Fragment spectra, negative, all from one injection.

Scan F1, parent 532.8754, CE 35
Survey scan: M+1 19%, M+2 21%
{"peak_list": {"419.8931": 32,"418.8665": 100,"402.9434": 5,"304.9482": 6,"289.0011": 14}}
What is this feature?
Likely inorganic or metal-containing ion. Estimated probability 0.80. It comes off at 9.7 min.

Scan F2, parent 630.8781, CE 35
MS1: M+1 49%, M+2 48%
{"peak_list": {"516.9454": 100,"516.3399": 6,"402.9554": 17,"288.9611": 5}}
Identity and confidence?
Likely inorganic or metal-containing ion. A better scan would help confirm this. Estimated probability 0.78. It comes off at 9.8 min.

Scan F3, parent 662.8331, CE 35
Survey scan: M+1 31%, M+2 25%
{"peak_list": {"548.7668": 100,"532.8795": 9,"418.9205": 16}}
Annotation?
Likely inorganic or metal-containing ion. Estimated probability 0.65. It comes off at 9.8 min.

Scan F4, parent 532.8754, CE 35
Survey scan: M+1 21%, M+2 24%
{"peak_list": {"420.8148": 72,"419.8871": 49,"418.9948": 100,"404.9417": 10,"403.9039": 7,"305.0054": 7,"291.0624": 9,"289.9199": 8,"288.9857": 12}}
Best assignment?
Likely inorganic or metal-containing ion. A better scan would help confirm this. Estimated probability 0.78. It comes off at 9.7 min.

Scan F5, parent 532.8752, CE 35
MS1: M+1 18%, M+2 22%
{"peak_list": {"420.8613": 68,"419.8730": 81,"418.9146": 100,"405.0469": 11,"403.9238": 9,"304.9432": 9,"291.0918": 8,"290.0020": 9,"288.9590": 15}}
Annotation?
Likely inorganic or metal-containing ion. Estimated probability 0.80. It comes off at 9.8 min.

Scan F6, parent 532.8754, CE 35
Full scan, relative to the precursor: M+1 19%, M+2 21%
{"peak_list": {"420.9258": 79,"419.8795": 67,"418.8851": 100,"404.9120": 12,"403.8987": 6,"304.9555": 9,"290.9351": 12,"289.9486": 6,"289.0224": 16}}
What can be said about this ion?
Likely inorganic or metal-containing ion. Estimated probability 0.65. It comes off at 9.7 min.

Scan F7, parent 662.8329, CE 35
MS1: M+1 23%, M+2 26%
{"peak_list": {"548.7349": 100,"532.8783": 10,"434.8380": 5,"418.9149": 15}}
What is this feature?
Likely inorganic or metal-containing ion. Estimated probability 0.65. It comes off at 9.8 min.

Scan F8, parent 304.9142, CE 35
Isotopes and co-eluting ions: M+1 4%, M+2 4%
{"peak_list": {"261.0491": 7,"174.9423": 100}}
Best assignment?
Likely inorganic or metal-containing ion. Estimated probability 0.65. It comes off at 9.7 min.

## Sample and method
Listed for the study as a whole: Petroselinum crispum, blank sample
MS platform: LTQ-FT (Thermo Fisher Scientific)
This injection: organism: Petroselinum crispum; cultivar: Paramount; tissue: shoot; treatment: greenhouse grown, 34S labeled
Title: LC-MS analysis of parsley
